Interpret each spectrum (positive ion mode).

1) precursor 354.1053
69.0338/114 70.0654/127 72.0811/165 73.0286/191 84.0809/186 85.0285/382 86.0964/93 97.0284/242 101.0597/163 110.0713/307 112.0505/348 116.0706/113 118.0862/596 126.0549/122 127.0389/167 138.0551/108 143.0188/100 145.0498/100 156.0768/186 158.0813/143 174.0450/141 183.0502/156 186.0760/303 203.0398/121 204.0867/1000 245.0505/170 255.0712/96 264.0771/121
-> Tentative formulas, best first: C11H21N3O8P+, score 0.41. Small ions: 158.0813 C7H12NO3+, 156.0768 C6H10N3O2+, 138.0551 C7H8NO2+, 127.0389 C6H7O3+, 126.0549 C6H8NO2+, 118.0862 C5H12NO2+, 116.0706 C5H10NO2+, 112.0505 C4H6N3O+, 110.0713 C5H8N3+, 101.0597 C5H9O2+, 97.0284 C5H5O2+, 86.0964 C5H12N+, 85.0285 C4H5O2+, 84.0809 C5H10N+, 73.0286 C3H5O2+, 72.0811 C4H10N+, 70.0654 C4H8N+, 69.0338 C4H5O+. Commonly read as 110.0713 (histidine immonium), 84.0809 (lysine or pipecolate immonium), though other structures fit. RT 0.3 min.

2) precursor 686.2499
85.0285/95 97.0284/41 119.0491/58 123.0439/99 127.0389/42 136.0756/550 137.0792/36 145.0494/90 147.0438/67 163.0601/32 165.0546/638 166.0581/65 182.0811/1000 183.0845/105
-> Small ions: 136.0756 C8H10NO+, 85.0285 C4H5O2+. Commonly read as 136.0756 (tyrosine immonium), though other structures fit. RT 0.4 min.

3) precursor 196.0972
70.0655/61(C4H8N+) 72.0810/30 84.0445/42(C4H6NO+) 84.0809/55(C5H10N+) 86.0965/58 89.0597/415(C4H9O2+) 91.0543/59(C7H7+) 93.0699/51(C7H9+) 96.0444/170(C5H6NO+) 113.9637/45 119.0492/164(C8H7O+ (loss of C2H7NO2)) 120.0807/54 133.0859/98 134.0968/70(C9H12N+ (loss of CH2O3)) 136.0757/1000(C8H10NO+ (loss of C2H4O2)) 137.0597/484(C8H9O2+ (loss of C2H5NO)) 137.0785/99 138.0640/63 145.0287/44 147.0441/119(C9H7O2+ (loss of CH7NO)) 151.0756/31 161.1075/41 177.0542/70 179.0701/265(C10H11O3+ (loss of NH3)) 180.0745/37 196.0968/326(precursor)
-> Tentatively Tyrosine methyl ester, COC(=O)C(N)Cc1ccc(O)cc1 (C10H13NO3, [M+H]+). Likely class: Carboxylic acids and derivatives. Confidence 0.53. RT 0.6 min.
Possible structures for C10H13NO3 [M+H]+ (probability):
- 0.53 Tyrosine methyl ester, COC(=O)C(N)Cc1ccc(O)cc1
- 0.03 methyl 2-amino-3-(2-hydroxyphenyl)propanoate, COC(=O)C(N)Cc1ccccc1O
- 0.44 none of these

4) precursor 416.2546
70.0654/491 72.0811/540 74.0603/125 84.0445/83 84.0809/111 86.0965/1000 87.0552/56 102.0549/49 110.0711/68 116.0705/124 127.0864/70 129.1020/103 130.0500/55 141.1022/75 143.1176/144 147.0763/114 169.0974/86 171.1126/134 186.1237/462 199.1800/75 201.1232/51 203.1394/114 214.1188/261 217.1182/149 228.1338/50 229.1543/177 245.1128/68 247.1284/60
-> Tentative formulas, best first: C23H34N3O4+, score 0.39. Small ions: 169.0974 C8H13N2O2+, 147.0763 C5H11N2O3+, 141.1022 C7H13N2O+, 130.0500 C5H8NO3+, 116.0705 C5H10NO2+, 110.0711 C5H8N3+, 87.0552 C3H7N2O+, 86.0965 C5H12N+, 84.0809 C5H10N+, 84.0445 C4H6NO+, 74.0603 C3H8NO+, 72.0811 C4H10N+, 70.0654 C4H8N+. Commonly read as 86.0965 (leucine or isoleucine immonium), 70.0654 (proline immonium), though other structures fit. RT 1.5 min.

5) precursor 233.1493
56.0499/40 60.0449/281(C2H6NO+) 70.0655/174(C4H8N+) 72.0448/45(C3H6NO+) 72.0810/95(C4H10N+) 74.0603/413(C3H8NO+) 84.0808/41(C5H10N+) 86.0965/945(C5H12N+) 88.0394/88(C3H6NO2+) 104.0706/1000(C4H10NO2+) 116.0336/37 116.0707/77(C5H10NO2+) 124.0757/32 128.1071/30 130.0499/95(C5H8NO3+) 132.1018/125(C6H14NO2+) 146.1175/743(C7H16NO2+ (loss of C3H5NO2)) 147.1212/37 162.0548/38 173.1285/557(C8H17N2O2+ (loss of C2H4O2)) 174.1309/32 184.0962/38 187.1442/92(C9H19N2O2+ (loss of CH2O2)) 202.1078/75(C9H16NO4+ (loss of CH5N)) 215.1404/41 216.1224/110(C10H18NO4+ (loss of NH3)) 233.1500/159(precursor)
-> C10H21N2O4+; most likely C10H20N2O4 as [M+H]+. No structure assigned. A better scan would help confirm this. Confidence 0.93. RT 1.6 min.
Possible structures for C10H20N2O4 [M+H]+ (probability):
- 0.09 COC(=O)C(CC(C)C)NC(=O)C(N)CO (in silico)
- 0.04 CCC(C)C(NC(=O)C(N)CO)C(=O)OC (in silico)
- 0.87 none of these

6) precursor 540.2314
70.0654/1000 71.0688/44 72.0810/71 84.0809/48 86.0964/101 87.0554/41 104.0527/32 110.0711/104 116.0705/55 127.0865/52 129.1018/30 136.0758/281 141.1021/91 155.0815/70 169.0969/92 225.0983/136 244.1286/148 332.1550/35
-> Small ions: 155.0815 C7H11N2O2+, 141.1021 C7H13N2O+, 136.0758 C8H10NO+, 127.0865 C6H11N2O+, 116.0705 C5H10NO2+, 110.0711 C5H8N3+, 86.0964 C5H12N+, 72.0810 C4H10N+, 70.0654 C4H8N+. Commonly read as 136.0758 (tyrosine immonium), 70.0654 (proline immonium), though other structures fit. RT 1.7 min.

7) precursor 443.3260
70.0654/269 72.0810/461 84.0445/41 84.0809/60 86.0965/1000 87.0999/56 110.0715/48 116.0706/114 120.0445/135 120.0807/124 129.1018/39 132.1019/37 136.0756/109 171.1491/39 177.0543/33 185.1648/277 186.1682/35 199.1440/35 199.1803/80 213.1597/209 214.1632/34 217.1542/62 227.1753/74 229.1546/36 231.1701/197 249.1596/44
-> Tentative formulas, best first: C27H43N2O3+, score 0.70. Top candidate: [M+H]+ of C27H42N2O3. Assuming C27H43N2O3+: peaks explained: 249.1596 C14H21N2O2+, 231.1701 C11H23N2O3+, 227.1753 C12H23N2O2+, 217.1542 C10H21N2O3+, 213.1597 C11H21N2O2+, 199.1803 C11H23N2O+, 185.1648 C10H21N2O+, 136.0756 C8H10NO+, 120.0445 C7H6NO+, 116.0706 C5H10NO2+, 86.0965 C5H12N+, 84.0809 C5H10N+, 84.0445 C4H6NO+, 72.0810 C4H10N+, 70.0654 C4H8N+. RT 2.6 min.

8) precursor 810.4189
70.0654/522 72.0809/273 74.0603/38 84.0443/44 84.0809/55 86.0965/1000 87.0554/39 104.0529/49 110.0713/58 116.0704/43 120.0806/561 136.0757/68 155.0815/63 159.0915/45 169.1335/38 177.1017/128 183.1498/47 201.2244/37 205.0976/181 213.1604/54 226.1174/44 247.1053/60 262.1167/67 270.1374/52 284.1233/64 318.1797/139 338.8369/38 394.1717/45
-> Small ions: 155.0815 C7H11N2O2+, 136.0757 C8H10NO+, 110.0713 C5H8N3+, 86.0965 C5H12N+, 84.0809 C5H10N+, 72.0809 C4H10N+, 70.0654 C4H8N+. Commonly read as 86.0965 (leucine or isoleucine immonium), 70.0654 (proline immonium), though other structures fit. RT 2.9 min.

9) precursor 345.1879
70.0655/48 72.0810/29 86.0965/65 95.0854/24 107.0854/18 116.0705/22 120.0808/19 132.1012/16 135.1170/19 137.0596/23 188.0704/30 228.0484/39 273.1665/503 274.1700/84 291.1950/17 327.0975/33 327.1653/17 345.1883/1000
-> Small ions: 86.0965 C5H12N+, 72.0810 C4H10N+, 70.0655 C4H8N+. RT 2.9 min.

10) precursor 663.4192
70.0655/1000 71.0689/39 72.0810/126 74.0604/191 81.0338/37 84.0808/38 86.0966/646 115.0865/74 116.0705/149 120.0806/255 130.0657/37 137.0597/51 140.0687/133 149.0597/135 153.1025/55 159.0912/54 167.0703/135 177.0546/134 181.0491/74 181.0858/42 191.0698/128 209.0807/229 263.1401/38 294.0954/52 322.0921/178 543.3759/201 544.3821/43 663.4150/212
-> Small ions: 159.0912 C10H11N2+, 153.1025 C8H13N2O+, 116.0705 C5H10NO2+, 115.0865 C5H11N2O+, 86.0966 C5H12N+, 74.0604 C3H8NO+, 72.0810 C4H10N+, 70.0655 C4H8N+. Commonly read as 86.0966 (leucine or isoleucine immonium), 70.0655 (proline immonium), though other structures fit. RT 3.4 min.

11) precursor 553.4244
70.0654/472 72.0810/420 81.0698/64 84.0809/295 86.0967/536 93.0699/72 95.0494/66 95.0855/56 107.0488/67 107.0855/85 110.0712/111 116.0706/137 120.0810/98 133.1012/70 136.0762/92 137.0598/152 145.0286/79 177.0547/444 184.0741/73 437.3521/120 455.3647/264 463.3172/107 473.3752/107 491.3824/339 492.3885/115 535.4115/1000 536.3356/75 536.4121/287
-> Small ions: 136.0762 C8H10NO+, 133.1012 C10H13+, 116.0706 C5H10NO2+, 110.0712 C5H8N3+, 107.0855 C8H11+, 95.0855 C7H11+, 95.0494 C6H7O+, 93.0699 C7H9+, 86.0967 C5H12N+, 84.0809 C5H10N+, 81.0698 C6H9+, 72.0810 C4H10N+, 70.0654 C4H8N+. Commonly read as 84.0809 (lysine or pipecolate immonium), 70.0654 (proline immonium), though other structures fit. RT 3.5 min.

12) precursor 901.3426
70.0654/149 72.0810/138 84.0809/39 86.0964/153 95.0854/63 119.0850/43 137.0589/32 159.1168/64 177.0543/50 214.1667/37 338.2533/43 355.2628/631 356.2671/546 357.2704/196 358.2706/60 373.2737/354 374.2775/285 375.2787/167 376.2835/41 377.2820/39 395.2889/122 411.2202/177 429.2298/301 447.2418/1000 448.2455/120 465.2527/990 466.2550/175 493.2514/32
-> Small ions: 159.1168 C12H15+, 95.0854 C7H11+, 86.0964 C5H12N+, 72.0810 C4H10N+, 70.0654 C4H8N+. Commonly read as 86.0964 (leucine or isoleucine immonium), though other structures fit. RT 3.9 min.

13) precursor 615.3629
59.0496/71(C3H7O+) 140.0680/149 162.0550/674(C9H8NO2+) 163.0589/63 190.0498/375(C10H8NO3+) 191.0530/47 208.0605/1000(C10H10NO4+) 209.0638/84
-> Best ion formula, uncertain: C34H51N2O8+. Likely class: Steroids and steroid derivatives. Confidence 0.65. RT 4.5 min.

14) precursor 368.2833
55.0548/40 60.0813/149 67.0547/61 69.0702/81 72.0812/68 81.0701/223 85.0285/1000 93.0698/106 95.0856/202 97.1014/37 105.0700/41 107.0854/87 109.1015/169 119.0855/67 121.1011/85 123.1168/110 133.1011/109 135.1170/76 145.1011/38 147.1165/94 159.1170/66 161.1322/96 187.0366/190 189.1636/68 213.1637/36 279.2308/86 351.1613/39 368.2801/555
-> Small ions: 161.1322 C12H17+, 159.1170 C12H15+, 147.1165 C11H15+, 135.1170 C10H15+, 133.1011 C10H13+, 123.1168 C9H15+, 121.1011 C9H13+, 119.0855 C9H11+, 109.1015 C8H13+, 107.0854 C8H11+, 95.0856 C7H11+, 93.0698 C7H9+, 85.0285 C4H5O2+, 81.0701 C6H9+, 72.0812 C4H10N+, 69.0702 C5H9+, 67.0547 C5H7+, 60.0813 C3H10N+. Commonly read as 85.0285 (the acylcarnitine marker), though other structures fit. RT 4.6 min.

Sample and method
Species: Mus musculus
Acquired on: Q Exactive
This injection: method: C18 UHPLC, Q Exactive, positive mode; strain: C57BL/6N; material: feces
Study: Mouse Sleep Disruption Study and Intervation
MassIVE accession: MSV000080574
